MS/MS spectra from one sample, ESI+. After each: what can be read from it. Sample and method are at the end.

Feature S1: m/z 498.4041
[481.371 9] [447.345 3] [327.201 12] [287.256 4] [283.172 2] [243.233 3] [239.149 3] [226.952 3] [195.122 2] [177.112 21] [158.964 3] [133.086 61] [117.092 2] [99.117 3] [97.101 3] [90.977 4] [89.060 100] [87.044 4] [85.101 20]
By mass alone: 133.086 C6H13O3+, 89.060 C4H9O2+, 85.101 C6H13+. Commonly read as 133.086 (polyethylene glycol unit), 89.060 (polyethylene glycol unit), though other structures fit. Retention time: 321 s.

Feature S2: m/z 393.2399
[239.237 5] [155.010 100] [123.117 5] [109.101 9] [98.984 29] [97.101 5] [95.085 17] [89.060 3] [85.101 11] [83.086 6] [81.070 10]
Ion formula C19H38O6P+; adduct and structure open. Class: Glycerophospholipids. Estimated probability 0.99. Retention time: 322 s.
Peaks:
m/z 81.070 C6H9+
m/z 83.086 C6H11+
m/z 85.101 C6H13+
m/z 95.085 C7H11+
m/z 97.101 C7H13+
m/z 98.984 H4O4P+
m/z 109.101 C8H13+
m/z 123.117 C9H15+
m/z 155.010 C3H8O5P+
m/z 239.237 C16H31O+

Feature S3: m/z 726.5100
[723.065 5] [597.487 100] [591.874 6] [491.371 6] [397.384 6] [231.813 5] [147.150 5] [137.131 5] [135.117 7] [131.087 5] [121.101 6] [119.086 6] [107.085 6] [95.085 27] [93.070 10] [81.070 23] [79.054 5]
Likely formula C40H69O8P ([M+NH4]+, ion C40H73NO8P+). Estimated probability 0.73. Retention time: 415 s.
Peaks:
m/z 79.054 C6H7+
m/z 81.070 C6H9+
m/z 93.070 C7H9+
m/z 95.085 C7H11+
m/z 107.085 C8H11+
m/z 119.086 C9H11+
m/z 121.101 C9H13+
m/z 135.117 C10H15+
m/z 397.384 C29H49+

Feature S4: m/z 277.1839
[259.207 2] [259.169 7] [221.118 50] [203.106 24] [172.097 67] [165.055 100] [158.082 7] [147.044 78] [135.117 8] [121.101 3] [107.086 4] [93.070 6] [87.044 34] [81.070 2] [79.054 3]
By mass alone: 87.044 C4H7O2+. Retention time: 305 s.

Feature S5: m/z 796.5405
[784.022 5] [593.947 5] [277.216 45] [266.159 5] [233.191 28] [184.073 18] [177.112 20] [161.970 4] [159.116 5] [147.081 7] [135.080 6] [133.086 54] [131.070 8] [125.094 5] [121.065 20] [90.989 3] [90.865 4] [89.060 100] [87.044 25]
Likely formula C40H74O14 ([M+NH4]+, ion C40H78NO14+). Estimated probability 0.87. Retention time: 312 s.
Chance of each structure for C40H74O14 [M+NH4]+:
Triton X-100.13, CC(C)(C)CC(C)(C)c1ccc(OCCOCCOCCOCCOCCOCCOCCOCCOCCOCCOCCOCCOCCO)cc1 49%
CCCCCCCCc1ccc(OCCOCCOCCOCCOCCOCCOCCOCCOCCOCCOCCOCCOCCO)cc1 22%
other 29%
Peaks:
m/z 87.044 C4H7O2+
m/z 89.060 C4H9O2+
m/z 121.065 C8H9O+
m/z 131.070 C6H11O3+
m/z 133.086 C6H13O3+
m/z 135.080 C9H11O+
m/z 147.081 C10H11O+
m/z 159.116 C12H15+
m/z 177.112 C8H17O4+
m/z 184.073 C9H12O4+•
m/z 233.191 C16H25O+
m/z 266.159 C11H24NO6+
m/z 277.216 C18H29O2+

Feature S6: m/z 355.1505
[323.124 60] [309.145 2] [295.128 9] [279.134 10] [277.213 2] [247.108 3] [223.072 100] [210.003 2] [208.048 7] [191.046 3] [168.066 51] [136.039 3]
Likely formula C16H22N2O7 ([M+H]+, ion C16H23N2O7+). Estimated probability 0.73. Retention time: 207 s.
Peaks:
m/z 168.066 C8H10NO3+
m/z 223.072 C10H11N2O4+
m/z 279.134 C14H19N2O4+
m/z 295.128 C14H19N2O5+
m/z 323.124 C15H19N2O6+

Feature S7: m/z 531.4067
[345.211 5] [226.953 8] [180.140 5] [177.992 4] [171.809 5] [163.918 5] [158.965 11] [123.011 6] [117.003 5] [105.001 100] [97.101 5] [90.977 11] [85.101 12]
Likely CCCCCCCCCCCCOC(=O)CCSCCC(=O)OCCCCCCC(O)CCCCC or a close isomer (C30H58O5S, [M+H]+). Class: Carboxylic acids and derivatives. Estimated probability 0.87. Retention time: 392 s.
Chance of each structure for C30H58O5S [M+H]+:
Didodecyl 3,3'-sulphinylbispropionate, CCCCCCCCCCCCOC(=O)CC[S+]([O-])CCC(=O)OCCCCCCCCCCCC 20%
CCCCCCCCCCCCOC(=O)CCSCC(O)C(=O)OCCCCCCCCCCCC 7%
CCCCCCCCCCCCOC(=O)CCSCCC(=O)OCCCCCCCCCCCCO (in silico) 6%
CCCCCCCCCCCCOC(=O)CCSCCC(=O)OCCCCCCC(O)CCCCC 5%
other 62%
Peaks:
m/z 85.101 C6H13+
m/z 97.101 C7H13+
m/z 105.001 C3H5O2S+
m/z 123.011 C3H7O3S+
m/z 345.211 C18H33O4S+

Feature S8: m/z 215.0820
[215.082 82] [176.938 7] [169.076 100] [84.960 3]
Likely formula C12H10N2O2 ([M+H]+, ion C12H11N2O2+). Estimated probability 0.84. Retention time: 207 s.
Chance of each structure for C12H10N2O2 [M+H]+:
4,9-dihydro-3H-pyrido[3,4-b]indole-3-carboxylic acid, O=C(O)C1Cc2c([nH]c3ccccc23)C=N1 24%
other 76%
Peaks:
m/z 169.076 C11H9N2+
m/z 215.082 C12H11N2O2+ precursor

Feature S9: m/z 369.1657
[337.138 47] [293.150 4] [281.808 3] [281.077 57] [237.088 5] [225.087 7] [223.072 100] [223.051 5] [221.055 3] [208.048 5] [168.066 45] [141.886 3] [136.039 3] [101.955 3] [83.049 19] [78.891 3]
Likely formula C17H24N2O7 ([M+H]+, ion C17H25N2O7+). Estimated probability 0.78. Retention time: 228 s.
Peaks:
m/z 83.049 C5H7O+
m/z 168.066 C8H10NO3+
m/z 223.072 C10H11N2O4+
m/z 225.087 C10H13N2O4+
m/z 237.088 C11H13N2O4+
m/z 281.077 C12H13N2O6+
m/z 337.138 C16H21N2O6+

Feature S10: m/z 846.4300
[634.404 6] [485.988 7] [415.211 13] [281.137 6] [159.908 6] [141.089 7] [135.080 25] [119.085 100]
By mass alone: 135.080 C9H11O+, 119.085 C9H11+. Retention time: 291 s.

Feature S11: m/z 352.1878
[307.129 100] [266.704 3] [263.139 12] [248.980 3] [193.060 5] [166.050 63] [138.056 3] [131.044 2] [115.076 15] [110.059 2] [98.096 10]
Ion formula C20H27NNaO3+; adduct and structure open. This ion alone may not settle the call. Retention time: 197 s.

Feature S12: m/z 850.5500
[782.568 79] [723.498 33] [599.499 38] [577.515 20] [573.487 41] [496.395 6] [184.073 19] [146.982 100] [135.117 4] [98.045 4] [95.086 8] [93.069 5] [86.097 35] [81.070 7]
By mass alone: 95.086 C7H11+, 86.097 C5H12N+, 81.070 C6H9+. Retention time: 326 s.

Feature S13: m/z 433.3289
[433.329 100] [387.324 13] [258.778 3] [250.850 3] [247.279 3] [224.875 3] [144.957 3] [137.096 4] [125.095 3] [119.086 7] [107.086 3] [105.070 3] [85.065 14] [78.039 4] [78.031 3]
Ion formula probably C27H45O4+. A better scan would help confirm this. Estimated probability 0.74. Retention time: 348 s.
Chance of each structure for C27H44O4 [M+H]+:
Cc1ccc(CCCCCCC(C)(C)C(=O)O)cc1CCCCCCC(C)(C)OC=O 7%
Cc1cc(CCCCCCC(C)(C)C(=O)O)c(C)c(C)c1CCCCC(C)(C)OC=O 4%
Cc1cc(CCCCCCC(C)(C)C(=O)O)c(C)c(CCCCC(C)(C)OC=O)c1C 3%
Cc1c(CCCCCCC(C)(C)OC=O)cccc1CCCCCCC(C)(C)C(=O)O 3%
Cc1cc(CCCCC(C)(C)OC=O)c(C)c(C)c1CCCCCCC(C)(C)C(=O)O 3%
other 80%
Peaks:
m/z 85.065 C5H9O+
m/z 105.070 C8H9+
m/z 107.086 C8H11+
m/z 119.086 C9H11+
m/z 125.095 C8H13O+
m/z 137.096 C9H13O+
m/z 387.324 C26H43O2+
m/z 433.329 C27H45O4+ precursor

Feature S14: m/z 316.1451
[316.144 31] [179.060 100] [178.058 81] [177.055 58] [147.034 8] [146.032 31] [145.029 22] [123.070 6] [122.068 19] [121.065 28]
Ion formula probably C18H20NO4+. What was isolated is the M+2 isotope of that ion. Retention time: 190 s.

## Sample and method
Source: Zea mays, Bacillus subtilis
Mass spectrometer: Q-Exactive
Preparation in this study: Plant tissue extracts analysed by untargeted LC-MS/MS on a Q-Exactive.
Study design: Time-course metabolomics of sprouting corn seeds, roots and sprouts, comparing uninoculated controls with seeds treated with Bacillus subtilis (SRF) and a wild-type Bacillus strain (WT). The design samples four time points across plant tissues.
Sample metadata: material: root; time: time point T1
Study: Corn Time Laps II
